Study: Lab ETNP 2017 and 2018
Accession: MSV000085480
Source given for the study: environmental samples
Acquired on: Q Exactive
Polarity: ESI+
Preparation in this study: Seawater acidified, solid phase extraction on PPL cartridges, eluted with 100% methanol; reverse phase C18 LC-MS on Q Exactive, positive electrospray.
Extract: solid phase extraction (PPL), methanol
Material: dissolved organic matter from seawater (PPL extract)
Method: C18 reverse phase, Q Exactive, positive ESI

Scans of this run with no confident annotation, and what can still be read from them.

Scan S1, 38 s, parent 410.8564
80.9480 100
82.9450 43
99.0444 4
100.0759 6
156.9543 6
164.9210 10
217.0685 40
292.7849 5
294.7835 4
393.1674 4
Likely inorganic or metal-containing ion. Confidence 0.80.

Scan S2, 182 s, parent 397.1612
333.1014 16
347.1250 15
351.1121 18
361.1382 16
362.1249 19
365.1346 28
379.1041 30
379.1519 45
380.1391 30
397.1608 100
Losses from the precursor: H2O to 379.1519, CH4O to 365.1346, H2O + NH3 to 362.1249.

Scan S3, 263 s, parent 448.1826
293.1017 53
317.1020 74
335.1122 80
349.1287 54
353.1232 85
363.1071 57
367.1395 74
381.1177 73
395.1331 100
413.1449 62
Likely metal adduct ion. Confidence 0.59.

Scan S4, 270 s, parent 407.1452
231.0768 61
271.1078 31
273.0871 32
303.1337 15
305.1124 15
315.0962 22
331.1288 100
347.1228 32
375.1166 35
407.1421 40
Best ion formula, uncertain: C19H23N2O8+. Confidence 0.67.
Annotated peaks: m/z 407.1421 C19H23N2O8+ (precursor); m/z 347.1228 C17H19N2O6+ (C2H4O2 lost); m/z 331.1288 C17H19N2O5+ (C2H4O3 lost); m/z 315.0962 C16H15N2O5+ (C3H8O3 lost); m/z 305.1124 C15H17N2O5+; m/z 303.1337 C16H19N2O4+; m/z 273.0871 C14H13N2O4+; m/z 271.1078 C15H15N2O3+; m/z 231.0768 C12H11N2O3+

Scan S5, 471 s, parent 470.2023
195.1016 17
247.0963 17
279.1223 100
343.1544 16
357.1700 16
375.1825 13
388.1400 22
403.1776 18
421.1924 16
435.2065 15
Ion formula C22H32NO10+; adduct and structure open. This scan alone may not settle the call. Confidence 0.95.
Annotated peaks: m/z 388.1400 C20H22NO7+ (C2H10O3 lost); m/z 357.1700 C21H25O5+; m/z 343.1544 C20H23O5+; m/z 279.1223 C15H19O5+; m/z 247.0963 C14H15O4+; m/z 195.1016 C11H15O3+

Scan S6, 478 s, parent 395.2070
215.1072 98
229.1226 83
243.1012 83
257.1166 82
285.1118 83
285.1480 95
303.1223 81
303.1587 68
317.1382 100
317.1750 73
Reads as calcium adduct ion (CaC18H33N3O4+). Confidence 0.60.

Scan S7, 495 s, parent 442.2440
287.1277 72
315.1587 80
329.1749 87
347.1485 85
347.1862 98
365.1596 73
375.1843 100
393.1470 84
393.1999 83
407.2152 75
Likely formula C22H32O8 ([M+NH4]+, ion C22H36NO8+).

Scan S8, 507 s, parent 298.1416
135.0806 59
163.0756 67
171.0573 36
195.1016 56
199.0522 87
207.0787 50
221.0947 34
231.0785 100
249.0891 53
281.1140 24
Best ion formula, uncertain: C12H25ClNO5+. Confidence 0.84.
Annotated peaks: m/z 281.1140 C12H22ClO5+ (NH3 lost); m/z 249.0891 C11H18ClO4+ (CH7NO lost); m/z 231.0785 C11H16ClO3+ (CH9NO2 lost); m/z 221.0947 C10H18ClO3+ (C2H7NO2 lost); m/z 207.0787 C9H16ClO3+ (C3H9NO2 lost); m/z 199.0522 C10H12ClO2+ (C2H13NO3 lost); m/z 171.0573 C9H12ClO+; m/z 163.0756 C10H11O2+; m/z 135.0806 C9H11O+

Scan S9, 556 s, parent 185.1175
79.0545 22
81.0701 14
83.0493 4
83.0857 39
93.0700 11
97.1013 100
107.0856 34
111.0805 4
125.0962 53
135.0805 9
[M+H-H2O]+ of C10H18O4; best candidate, uncertain: COC(=O)CCCCCCCC(=O)O. Confidence 0.60.
Candidates for C10H18O4 [M+H-H2O]+, with the chance of each: COC(=O)CCCCCCCC(=O)O (0.60); Sebacic acid, O=C(O)CCCCCCCCC(=O)O (0.06); none of these (0.34)
Annotated peaks: m/z 135.0805 C9H11O+ (CH6O2 lost); m/z 125.0962 C8H13O+ (C2H4O2 lost); m/z 107.0856 C8H11+ (C2H6O3 lost); m/z 97.1013 C7H13+ (C3H4O3 lost); m/z 93.0700 C7H9+ (C3H8O3 lost); m/z 83.0857 C6H11+; m/z 81.0701 C6H9+; m/z 79.0545 C6H7+

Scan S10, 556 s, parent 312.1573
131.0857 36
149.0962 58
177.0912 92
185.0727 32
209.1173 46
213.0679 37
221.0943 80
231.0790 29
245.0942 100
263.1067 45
Losses from the precursor: C3H9NO2 to 221.0943. By mass alone: 149.0962 C10H13O+, 131.0857 C10H11+.

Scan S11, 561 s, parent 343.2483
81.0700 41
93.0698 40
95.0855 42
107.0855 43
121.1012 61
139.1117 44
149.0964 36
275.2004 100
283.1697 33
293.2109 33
Likely formula C19H34O5 ([M+H]+, ion C19H35O5+). Confidence 0.81.
Annotated peaks: m/z 293.2109 C18H29O3+ (CH6O2 lost); m/z 275.2004 C18H27O2+ (CH8O3 lost); m/z 149.0964 C10H13O+; m/z 139.1117 C9H15O+; m/z 121.1012 C9H13+; m/z 107.0855 C8H11+; m/z 95.0855 C7H11+; m/z 93.0698 C7H9+; m/z 81.0700 C6H9+

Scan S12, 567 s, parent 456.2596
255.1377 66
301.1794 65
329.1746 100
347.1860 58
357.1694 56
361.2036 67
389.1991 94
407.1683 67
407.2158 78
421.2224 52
Ion formula C23H38NO8+; adduct and structure open. This scan alone may not settle the call.

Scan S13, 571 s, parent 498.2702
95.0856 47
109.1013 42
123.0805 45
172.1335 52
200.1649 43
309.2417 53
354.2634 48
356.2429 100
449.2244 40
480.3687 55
Best ion formula, uncertain: C25H40NO9+. Confidence 0.60.
Annotated peaks: m/z 356.2429 C19H34NO5+; m/z 354.2634 C20H36NO4+; m/z 309.2417 C19H33O3+; m/z 200.1649 C11H22NO2+; m/z 172.1335 C9H18NO2+; m/z 123.0805 C8H11O+; m/z 109.1013 C8H13+; m/z 95.0856 C7H11+

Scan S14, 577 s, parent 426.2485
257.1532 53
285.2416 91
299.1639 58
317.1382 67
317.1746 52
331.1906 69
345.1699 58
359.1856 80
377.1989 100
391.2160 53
Likely formula C22H32O7 ([M+NH4]+, ion C22H36NO7+). Confidence 0.95.
Annotated peaks: m/z 359.1856 C21H27O5+ (CH9NO2 lost); m/z 345.1699 C20H25O5+ (C2H11NO2 lost); m/z 331.1906 C20H27O4+ (C2H9NO3 lost); m/z 317.1746 C19H25O4+; m/z 299.1639 C19H23O3+; m/z 285.2416 C17H33O3+

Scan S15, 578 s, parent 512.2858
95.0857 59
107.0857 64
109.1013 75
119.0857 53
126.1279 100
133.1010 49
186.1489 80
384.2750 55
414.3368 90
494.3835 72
Best ion formula, uncertain: C26H42NO9+. Confidence 0.57.
Annotated peaks: m/z 384.2750 C21H38NO5+; m/z 186.1489 C10H20NO2+; m/z 133.1010 C10H13+; m/z 119.0857 C9H11+; m/z 109.1013 C8H13+; m/z 107.0857 C8H11+; m/z 95.0857 C7H11+

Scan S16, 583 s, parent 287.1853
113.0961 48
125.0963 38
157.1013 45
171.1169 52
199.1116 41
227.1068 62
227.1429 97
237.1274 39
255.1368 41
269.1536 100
Likely formula C15H26O5 ([M+H]+, ion C15H27O5+). This scan alone may not settle the call. Confidence 0.92.
Annotated peaks: m/z 199.1116 C14H15O+ (CH12O4 lost); m/z 171.1169 C13H15+; m/z 157.1013 C12H13+; m/z 125.0963 C8H13O+; m/z 113.0961 C7H13O+

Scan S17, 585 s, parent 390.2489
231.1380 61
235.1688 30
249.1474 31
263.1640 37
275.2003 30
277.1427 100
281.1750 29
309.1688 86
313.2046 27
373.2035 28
Best ion formula, uncertain: C19H36NO7+. Confidence 0.54.
Candidates for C19H32O7 [M+NH4]+, with the chance of each: CC1=CC(=O)CC(C)(C)C1CCC(C)OC1OC(CO)C(O)C(O)C1O (0.10); CC(=O)C=CC1C(C)CC(OC2OC(CO)C(O)C(O)C2O)CC1(C)C (0.04); CC(=O)OC1CCC(C)C(C(C)CC=O)OC(=O)CC(O)CCC1(C)O (0.03); none of these (0.83)
Annotated peaks: m/z 309.1688 C17H25O5+ (C2H11NO2 lost); m/z 281.1750 C16H25O4+; m/z 277.1427 C16H21O4+; m/z 275.2003 C18H27O2+; m/z 263.1640 C16H23O3+

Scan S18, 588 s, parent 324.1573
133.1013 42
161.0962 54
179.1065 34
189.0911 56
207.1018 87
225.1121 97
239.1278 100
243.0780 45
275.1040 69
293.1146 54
Best ion formula, uncertain: C18H23NNaO3+. Confidence 0.66.
Annotated peaks: m/z 293.1146 C17H18NaO3+ (CH5N lost); m/z 239.1278 C14H18NNaO+•; m/z 225.1121 C13H16NNaO+•; m/z 207.1018 C12H15O3+; m/z 189.0911 C12H13O2+; m/z 179.1065 C11H15O2+; m/z 161.0962 C11H13O+; m/z 133.1013 C10H13+

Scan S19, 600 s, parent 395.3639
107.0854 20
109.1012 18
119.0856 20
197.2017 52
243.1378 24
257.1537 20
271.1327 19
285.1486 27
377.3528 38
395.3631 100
Losses from the precursor: H2O to 377.3528. By mass alone: 119.0856 C9H11+, 109.1012 C8H13+, 107.0854 C8H11+.

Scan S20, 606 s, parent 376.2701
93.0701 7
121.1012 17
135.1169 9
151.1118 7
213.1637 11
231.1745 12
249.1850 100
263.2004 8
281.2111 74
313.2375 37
Best ion formula, uncertain: C19H38NO6+. Confidence 0.57.
Annotated peaks: m/z 313.2375 C18H33O4+ (CH5NO2 lost); m/z 281.2111 C17H29O3+ (C2H9NO3 lost); m/z 263.2004 C17H27O2+; m/z 249.1850 C16H25O2+; m/z 231.1745 C16H23O+; m/z 213.1637 C16H21+; m/z 151.1118 C10H15O+; m/z 135.1169 C10H15+; m/z 121.1012 C9H13+; m/z 93.0701 C7H9+

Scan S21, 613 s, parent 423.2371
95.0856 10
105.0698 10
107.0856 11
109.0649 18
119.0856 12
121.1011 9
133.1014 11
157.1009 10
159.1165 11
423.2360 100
Likely formula C21H36O7 ([M+Na]+, ion C21H36NaO7+). Another ion of the same compound would help confirm this. Confidence 0.85.
Annotated peaks: m/z 423.2360 C21H36NaO7+ (precursor); m/z 159.1165 C12H15+; m/z 157.1009 C12H13+; m/z 133.1014 C10H13+; m/z 121.1011 C9H13+; m/z 119.0856 C9H11+; m/z 109.0649 C7H9O+; m/z 107.0856 C8H11+; m/z 105.0698 C8H9+; m/z 95.0856 C7H11+

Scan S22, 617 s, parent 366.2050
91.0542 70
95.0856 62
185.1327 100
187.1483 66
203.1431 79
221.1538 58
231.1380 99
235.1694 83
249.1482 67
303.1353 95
By mass alone: 95.0856 C7H11+, 91.0542 C7H7+. Commonly read as 91.0542 (benzyl or tropylium), though other structures fit.

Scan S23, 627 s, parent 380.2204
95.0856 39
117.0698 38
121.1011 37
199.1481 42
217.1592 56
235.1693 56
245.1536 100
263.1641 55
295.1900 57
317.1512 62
By mass alone: 121.1011 C9H13+, 117.0698 C9H9+, 95.0856 C7H11+.

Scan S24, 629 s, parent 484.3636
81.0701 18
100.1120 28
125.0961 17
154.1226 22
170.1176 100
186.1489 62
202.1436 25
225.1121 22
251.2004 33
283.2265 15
Likely formula C27H49NO6 ([M+H]+, ion C27H50NO6+). Confidence 0.79.
Annotated peaks: m/z 283.2265 C17H31O3+; m/z 251.2004 C16H27O2+; m/z 225.1121 C12H17O4+; m/z 202.1436 C10H20NO3+; m/z 186.1489 C10H20NO2+; m/z 170.1176 C9H16NO2+; m/z 154.1226 C9H16NO+; m/z 125.0961 C8H13O+; m/z 100.1120 C6H14N+; m/z 81.0701 C6H9+

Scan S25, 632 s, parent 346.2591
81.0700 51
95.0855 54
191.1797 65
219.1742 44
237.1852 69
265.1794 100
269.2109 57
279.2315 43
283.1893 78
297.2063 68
Best ion formula, uncertain: C18H36NO5+. Confidence 0.79.
Annotated peaks: m/z 297.2063 C17H29O4+ (CH7NO lost); m/z 283.1893 C16H27O4+ (C2H9NO lost); m/z 269.2109 C16H29O3+ (C2H7NO2 lost); m/z 265.1794 C16H25O3+ (C2H11NO2 lost); m/z 237.1852 C15H25O2+; m/z 219.1742 C15H23O+; m/z 95.0855 C7H11+; m/z 81.0700 C6H9+

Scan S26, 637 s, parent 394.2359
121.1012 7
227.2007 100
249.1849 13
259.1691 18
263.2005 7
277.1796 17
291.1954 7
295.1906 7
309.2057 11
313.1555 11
Best ion formula, uncertain: C20H37KNO4+. Another ion of the same compound would help confirm this. Confidence 0.80.
Annotated peaks: m/z 313.1555 C18H26KO2+ (C2H11NO2 lost); m/z 309.2057 C18H29O4+ (C2H8KN lost); m/z 295.1906 C17H27O4+ (C3H10KN lost); m/z 291.1954 C18H27O3+; m/z 277.1796 C17H25O3+; m/z 263.2005 C17H27O2+; m/z 259.1691 C17H23O2+; m/z 249.1849 C16H25O2+; m/z 227.2007 C14H27O2+; m/z 121.1012 C9H13+

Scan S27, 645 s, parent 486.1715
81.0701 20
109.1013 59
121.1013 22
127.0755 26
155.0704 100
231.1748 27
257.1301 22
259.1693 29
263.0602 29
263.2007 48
By mass alone: 155.0704 C8H11O3+, 127.0755 C7H11O2+, 121.1013 C9H13+, 109.1013 C8H13+, 81.0701 C6H9+. Formula candidates: C20H28N3O11+ (score 0.15, explains 95%).

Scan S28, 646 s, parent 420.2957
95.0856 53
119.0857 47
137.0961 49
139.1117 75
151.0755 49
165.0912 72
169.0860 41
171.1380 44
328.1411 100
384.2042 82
Likely formula C21H38O7 ([M+NH4]+, ion C21H42NO7+). Confidence 0.91.
Annotated peaks: m/z 171.1380 C10H19O2+; m/z 169.0860 C9H13O3+; m/z 165.0912 C10H13O2+; m/z 151.0755 C9H11O2+; m/z 139.1117 C9H15O+; m/z 137.0961 C9H13O+; m/z 119.0857 C9H11+; m/z 95.0856 C7H11+

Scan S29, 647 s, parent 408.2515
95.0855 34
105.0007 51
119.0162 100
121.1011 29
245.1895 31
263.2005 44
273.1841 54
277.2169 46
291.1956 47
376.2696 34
Best ion formula, uncertain: C21H39KNO4+. Another ion of the same compound would help confirm this. Confidence 0.71.
Annotated peaks: m/z 291.1956 C18H27O3+; m/z 277.2169 C18H29O2+; m/z 273.1841 C18H25O2+; m/z 263.2005 C17H27O2+; m/z 121.1011 C9H13+; m/z 95.0855 C7H11+

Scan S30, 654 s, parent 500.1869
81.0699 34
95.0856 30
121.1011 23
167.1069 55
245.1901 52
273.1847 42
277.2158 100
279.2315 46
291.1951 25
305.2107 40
By mass alone: 121.1011 C9H13+, 95.0856 C7H11+, 81.0699 C6H9+. Formula candidates: C21H30N3O11+ (score 0.38, explains 96%).

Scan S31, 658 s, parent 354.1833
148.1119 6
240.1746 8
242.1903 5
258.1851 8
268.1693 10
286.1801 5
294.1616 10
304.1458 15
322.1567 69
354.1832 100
Best ion formula, uncertain: C19H29ClNO3+. Confidence 0.77.
Annotated peaks: m/z 354.1832 C19H29ClNO3+ (precursor); m/z 322.1567 C18H25ClNO2+ (CH4O lost); m/z 304.1458 C18H23ClNO+ (CH6O2 lost); m/z 294.1616 C17H25ClNO+ (C2H4O2 lost); m/z 286.1801 C18H24NO2+ (CH5ClO lost); m/z 268.1693 C18H22NO+ (CH7ClO2 lost); m/z 258.1851 C17H24NO+ (C2H5ClO2 lost); m/z 242.1903 C17H24N+; m/z 240.1746 C17H22N+; m/z 148.1119 C10H14N+

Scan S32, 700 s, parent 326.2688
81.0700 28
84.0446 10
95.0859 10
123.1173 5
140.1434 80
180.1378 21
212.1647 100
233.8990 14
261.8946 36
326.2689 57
Best ion formula, uncertain: C19H36NO3+. Confidence 0.90.
Annotated peaks: m/z 326.2689 C19H36NO3+ (precursor); m/z 212.1647 C12H22NO2+; m/z 180.1378 C11H18NO+; m/z 140.1434 C9H18N+; m/z 123.1173 C9H15+; m/z 95.0859 C7H11+; m/z 84.0446 C4H6NO+; m/z 81.0700 C6H9+

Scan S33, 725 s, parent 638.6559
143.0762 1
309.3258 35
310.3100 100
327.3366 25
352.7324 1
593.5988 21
Losses from the precursor: C2H7N to 593.5988. Formula candidates: C40H84N3O2+ (score 0.40, explains 93%).
